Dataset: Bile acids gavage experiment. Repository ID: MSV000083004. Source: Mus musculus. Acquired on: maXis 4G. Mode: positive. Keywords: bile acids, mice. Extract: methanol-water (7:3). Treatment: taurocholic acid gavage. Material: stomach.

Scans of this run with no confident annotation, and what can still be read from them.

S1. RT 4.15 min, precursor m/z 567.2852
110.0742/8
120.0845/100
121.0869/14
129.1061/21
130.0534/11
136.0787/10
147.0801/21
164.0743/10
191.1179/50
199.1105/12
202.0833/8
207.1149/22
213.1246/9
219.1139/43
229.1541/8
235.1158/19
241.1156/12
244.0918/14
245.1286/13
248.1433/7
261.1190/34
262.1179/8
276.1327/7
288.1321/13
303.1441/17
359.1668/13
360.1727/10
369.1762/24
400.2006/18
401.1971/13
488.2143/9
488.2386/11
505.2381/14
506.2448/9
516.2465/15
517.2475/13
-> Tentative composition C24H39N8O8+. Estimated probability 0.52.
Peaks: m/z 130.0534 C8H6N2+•; m/z 147.0801 C10H11O+; m/z 191.1179 C11H15N2O+; m/z 199.1105 C12H13N3+•; m/z 213.1246 C10H17N2O3+; m/z 219.1139 C12H15N2O2+; m/z 229.1541 C11H21N2O3+; m/z 235.1158 C6H15N6O4+; m/z 244.0918 C7H12N6O4+•; m/z 245.1286 C14H17N2O2+; m/z 248.1433 C18H18N+; m/z 261.1190 C9H17N4O5+; m/z 359.1668 C13H23N6O6+; m/z 369.1762 C16H25N4O6+; m/z 488.2143 C23H30N5O7+ loss of CH9N3O; m/z 488.2386 C23H32N6O6+•; m/z 516.2465 C23H32N8O6+•

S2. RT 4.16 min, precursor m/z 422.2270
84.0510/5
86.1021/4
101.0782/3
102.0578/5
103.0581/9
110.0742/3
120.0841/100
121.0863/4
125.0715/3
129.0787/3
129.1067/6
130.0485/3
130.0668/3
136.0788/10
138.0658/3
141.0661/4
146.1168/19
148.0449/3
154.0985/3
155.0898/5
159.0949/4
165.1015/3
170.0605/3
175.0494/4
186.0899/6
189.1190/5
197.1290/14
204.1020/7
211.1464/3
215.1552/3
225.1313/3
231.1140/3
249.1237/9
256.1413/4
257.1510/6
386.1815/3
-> Tentative composition C21H32N3O6+. Some main peaks are unassigned, so the spectrum may be mixed.

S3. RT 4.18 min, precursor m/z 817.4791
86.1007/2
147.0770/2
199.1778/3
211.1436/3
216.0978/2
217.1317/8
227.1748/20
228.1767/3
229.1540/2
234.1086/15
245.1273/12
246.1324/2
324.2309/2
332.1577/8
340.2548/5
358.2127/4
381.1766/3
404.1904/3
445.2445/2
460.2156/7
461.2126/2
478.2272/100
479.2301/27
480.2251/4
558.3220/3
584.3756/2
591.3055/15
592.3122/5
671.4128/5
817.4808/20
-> C40H65N8O10+; most likely C40H64N8O10 as [M+H]+. No structure assigned. Estimated probability 0.72.
Peaks: m/z 227.1748 C12H23N2O2+; m/z 234.1086 C8H16N3O5+; m/z 332.1577 C12H22N5O6+; m/z 340.2548 C13H34N5O5+; m/z 460.2156 C17H30N7O8+; m/z 478.2272 C17H32N7O9+; m/z 591.3055 C29H43N4O9+; m/z 817.4808 C40H65N8O10+ (precursor)

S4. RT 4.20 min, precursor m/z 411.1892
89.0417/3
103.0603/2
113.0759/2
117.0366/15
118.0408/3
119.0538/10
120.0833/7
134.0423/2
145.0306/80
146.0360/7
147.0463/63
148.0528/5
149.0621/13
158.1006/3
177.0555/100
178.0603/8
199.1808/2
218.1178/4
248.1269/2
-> The ion is C23H27N2O5+. This scan alone may not settle the call. Some main peaks are unassigned, so the spectrum may be mixed.

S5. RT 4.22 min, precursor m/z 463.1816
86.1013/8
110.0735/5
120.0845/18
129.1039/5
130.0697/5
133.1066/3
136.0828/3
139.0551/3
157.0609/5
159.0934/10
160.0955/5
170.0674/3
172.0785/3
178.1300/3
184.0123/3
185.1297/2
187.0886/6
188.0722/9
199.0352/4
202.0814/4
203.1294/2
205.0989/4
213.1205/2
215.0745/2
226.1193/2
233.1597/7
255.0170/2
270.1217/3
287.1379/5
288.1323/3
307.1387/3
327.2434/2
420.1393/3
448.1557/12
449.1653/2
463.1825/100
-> The ion is C24H28N2NaO6+. This ion alone may not settle the call.

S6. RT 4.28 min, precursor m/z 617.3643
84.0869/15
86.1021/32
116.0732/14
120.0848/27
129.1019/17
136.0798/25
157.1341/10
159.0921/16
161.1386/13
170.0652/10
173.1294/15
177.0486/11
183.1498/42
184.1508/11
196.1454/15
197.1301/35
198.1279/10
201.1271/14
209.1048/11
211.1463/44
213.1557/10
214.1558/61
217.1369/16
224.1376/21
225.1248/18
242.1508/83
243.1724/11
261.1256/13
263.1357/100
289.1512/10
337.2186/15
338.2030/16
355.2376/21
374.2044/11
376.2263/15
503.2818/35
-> C31H49N6O7+; most likely C31H48N6O7 as [M+H]+. No structure assigned. This scan alone may not settle the call. Estimated probability 0.81.
Peaks: m/z 129.1019 C6H13N2O+; m/z 157.1341 C8H17N2O+; m/z 159.0921 C10H11N2+; m/z 173.1294 C8H17N2O2+; m/z 183.1498 C10H19N2O+; m/z 196.1454 C10H18N3O+; m/z 198.1279 C14H16N+; m/z 201.1271 C14H17O+; m/z 209.1048 C11H15NO3+•; m/z 214.1558 C10H20N3O2+; m/z 225.1248 C11H17N2O3+; m/z 242.1508 C11H20N3O3+; m/z 243.1724 C15H21N3+•; m/z 261.1256 C17H15N3+•; m/z 263.1357 C9H19N4O5+; m/z 289.1512 C11H21N4O5+; m/z 337.2186 C12H29N6O5+; m/z 338.2030 C12H28N5O6+; m/z 355.2376 C22H31N2O2+; m/z 374.2044 C15H28N5O6+

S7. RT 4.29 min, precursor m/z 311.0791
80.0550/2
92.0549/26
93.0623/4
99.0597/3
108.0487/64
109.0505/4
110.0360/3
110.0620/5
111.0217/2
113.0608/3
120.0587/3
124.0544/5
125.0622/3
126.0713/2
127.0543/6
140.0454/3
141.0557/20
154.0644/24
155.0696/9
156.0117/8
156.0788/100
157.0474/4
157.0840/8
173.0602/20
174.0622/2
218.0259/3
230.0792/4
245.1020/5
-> [M+H]+ of C12H14N4O4S, probably Sulfadimethoxine, COc1cc(NS(=O)(=O)c2ccc(N)cc2)nc(OC)n1. Likely class: Benzene and substituted derivatives. Estimated probability 0.80.
Ranked candidates for C12H14N4O4S [M+H]+: Sulfadimethoxine, COc1cc(NS(=O)(=O)c2ccc(N)cc2)nc(OC)n1 0.80; Sulfadoxine, COc1ncnc(NS(=O)(=O)c2ccc(N)cc2)c1OC 0.08; sulphamoprine, COc1cc(OC)nc(NS(=O)(=O)c2ccc(N)cc2)n1 0.07; not listed 0.05
Peaks: m/z 108.0487 C3H10NOS+; m/z 127.0543 C10H7+; m/z 141.0557 C7H9O3+; m/z 156.0117 C6H6NO2S+

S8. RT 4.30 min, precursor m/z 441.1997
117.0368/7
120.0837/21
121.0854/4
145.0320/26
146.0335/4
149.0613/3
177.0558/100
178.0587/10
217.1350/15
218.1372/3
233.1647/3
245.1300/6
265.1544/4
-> [M+H]+ of C24H28N2O6; a weak lead is Diferuloyl putrescine, COc1cc(C=CC(=O)NCCCCNC(=O)C=Cc2ccc(O)c(OC)c2)ccc1O or something close to it. This scan alone may not settle the call. Estimated probability 0.59.
Ranked candidates for C24H28N2O6 [M+H]+: Diferuloyl putrescine, COc1cc(C=CC(=O)NCCCCNC(=O)C=Cc2ccc(O)c(OC)c2)ccc1O 0.32; COc1cc(C=CC(=O)N(CCCCN)C(=O)C=Cc2ccc(O)c(OC)c2)ccc1O 0.03; not listed 0.65
Peaks: m/z 177.0558 C10H9O3+; m/z 245.1300 C14H17N2O2+; m/z 265.1544 C14H21N2O3+

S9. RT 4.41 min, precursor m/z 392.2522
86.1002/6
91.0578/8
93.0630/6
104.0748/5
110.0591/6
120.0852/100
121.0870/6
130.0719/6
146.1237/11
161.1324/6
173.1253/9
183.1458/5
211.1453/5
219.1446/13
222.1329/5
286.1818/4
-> C21H34N3O4+; most likely C21H33N3O4 as [M+H]+. No structure assigned. Some main peaks are unassigned, so the spectrum may be mixed.

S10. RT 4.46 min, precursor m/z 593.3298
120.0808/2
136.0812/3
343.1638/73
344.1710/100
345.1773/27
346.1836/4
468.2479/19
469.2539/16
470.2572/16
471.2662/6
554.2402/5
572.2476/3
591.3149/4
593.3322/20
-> C33H45N4O6+; most likely C33H44N4O6 as [M+H]+. No structure assigned. Likely class: Tetrapyrroles and derivatives. Estimated probability 0.71.
Ranked candidates for C33H44N4O6 [M+H]+: CCC1=C(C)C(Cc2[nH]c(C=C3N=C(CC4NC(=O)C(C)C4CC)C(C)=C3CCC(=O)O)c(CCC(=O)O)c2C)NC1=O (in silico) 0.16; not listed 0.84
Peaks: m/z 344.1710 C14H24N4O6+•; m/z 468.2479 C26H34N3O5+; m/z 470.2572 C30H34N2O3+•; m/z 471.2662 C30H35N2O3+; m/z 593.3322 C33H45N4O6+ (precursor)

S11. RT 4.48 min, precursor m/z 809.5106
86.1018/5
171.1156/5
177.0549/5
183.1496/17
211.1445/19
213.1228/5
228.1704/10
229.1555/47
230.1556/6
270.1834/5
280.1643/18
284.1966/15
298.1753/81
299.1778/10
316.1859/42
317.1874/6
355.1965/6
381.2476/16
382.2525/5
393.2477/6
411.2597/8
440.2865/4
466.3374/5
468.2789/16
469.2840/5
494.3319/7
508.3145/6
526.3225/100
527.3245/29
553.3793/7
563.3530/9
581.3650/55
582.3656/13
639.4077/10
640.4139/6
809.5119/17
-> Tentative composition C39H69N8O10+. Estimated probability 0.58.
Peaks: m/z 177.0549 C10H9O3+; m/z 183.1496 C10H19N2O+; m/z 211.1445 C11H19N2O2+; m/z 213.1228 C10H17N2O3+; m/z 228.1704 C11H22N3O2+; m/z 229.1555 C11H21N2O3+; m/z 284.1966 C14H26N3O3+; m/z 809.5119 C39H69N8O10+ (precursor)

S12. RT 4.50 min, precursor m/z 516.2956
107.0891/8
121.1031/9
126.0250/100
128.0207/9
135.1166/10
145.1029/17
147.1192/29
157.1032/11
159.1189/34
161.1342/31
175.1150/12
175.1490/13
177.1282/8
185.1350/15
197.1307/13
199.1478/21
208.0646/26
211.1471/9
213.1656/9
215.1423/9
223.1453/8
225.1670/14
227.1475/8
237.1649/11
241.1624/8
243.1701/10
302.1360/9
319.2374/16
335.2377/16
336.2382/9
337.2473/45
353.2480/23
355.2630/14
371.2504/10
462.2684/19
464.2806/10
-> The ion is C26H46NO7S+.

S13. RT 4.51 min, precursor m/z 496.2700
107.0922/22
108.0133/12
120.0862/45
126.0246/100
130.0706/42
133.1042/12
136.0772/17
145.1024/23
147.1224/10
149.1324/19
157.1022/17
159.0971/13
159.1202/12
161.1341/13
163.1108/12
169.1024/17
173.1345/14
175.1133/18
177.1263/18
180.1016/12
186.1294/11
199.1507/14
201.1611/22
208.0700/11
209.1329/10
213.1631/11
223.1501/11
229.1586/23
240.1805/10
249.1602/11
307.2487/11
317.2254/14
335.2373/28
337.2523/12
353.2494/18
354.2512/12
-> C26H42NO6S+; most likely C26H41NO6S as [M+H]+. No structure assigned.

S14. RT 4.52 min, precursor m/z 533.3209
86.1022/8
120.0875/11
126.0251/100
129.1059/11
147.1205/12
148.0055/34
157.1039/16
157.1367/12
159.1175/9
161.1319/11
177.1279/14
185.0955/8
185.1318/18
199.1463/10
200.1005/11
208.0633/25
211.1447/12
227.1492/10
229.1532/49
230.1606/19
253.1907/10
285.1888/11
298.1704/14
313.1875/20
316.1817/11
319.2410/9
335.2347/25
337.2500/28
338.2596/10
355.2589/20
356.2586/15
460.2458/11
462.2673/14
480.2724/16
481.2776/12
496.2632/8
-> [M+NH4]+ of C26H45NO7S; a weak lead is taurohyocholic acid, CC(CCC(=O)NCCS(=O)(=O)O)C1CCC2C3C(O)C(O)C4CC(O)CCC4(C)C3CCC12C or something close to it. Likely class: Steroids and steroid derivatives. This scan alone may not settle the call. Estimated probability 0.54.
Ranked candidates for C26H45NO7S [M+NH4]+: taurohyocholic acid, CC(CCC(=O)NCCS(=O)(=O)O)C1CCC2C3C(O)C(O)C4CC(O)CCC4(C)C3CCC12C 0.21; CC(CCC(=O)NCCS(=O)(=O)O)C1CCC2C3(O)CCC4CC(O)CCC4(C)C3CC(O)C12C 0.11; CC(CCC(=O)NCCS(=O)(=O)O)C1CCC2(O)C3C(O)CC4CC(O)CCC4(C)C3CCC12C 0.05; not listed 0.63
Peaks: m/z 126.0251 C5H6N2S+•; m/z 147.1205 C8H19S+; m/z 148.0055 C4H6NO3S+; m/z 157.1039 C9H17S+; m/z 159.1175 C12H15+; m/z 161.1319 C12H17+; m/z 177.1279 C12H17O+; m/z 185.0955 C13H13O+; m/z 185.1318 C14H17+; m/z 211.1447 C11H19N2O2+; m/z 253.1907 C14H25N2O2+; m/z 285.1888 C16H29O2S+; m/z 298.1704 C15H26N2O2S+•; m/z 313.1875 C16H27NO5+•; m/z 335.2347 C19H31N2O3+; m/z 337.2500 C19H33N2O3+; m/z 338.2596 C24H34O+•; m/z 355.2589 C19H35N2O4+; m/z 356.2586 C23H34NO2+; m/z 462.2673 C26H40NO4S+ loss of H9NO3

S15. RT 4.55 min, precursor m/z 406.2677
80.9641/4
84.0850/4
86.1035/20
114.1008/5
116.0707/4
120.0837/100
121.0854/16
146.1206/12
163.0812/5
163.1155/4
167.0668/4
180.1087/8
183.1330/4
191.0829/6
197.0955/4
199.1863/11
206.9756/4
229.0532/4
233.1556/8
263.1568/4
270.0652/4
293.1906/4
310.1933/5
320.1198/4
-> Tentative composition C22H36N3O4+. This scan alone may not settle the call. Some main peaks are unassigned, so the spectrum may be mixed.
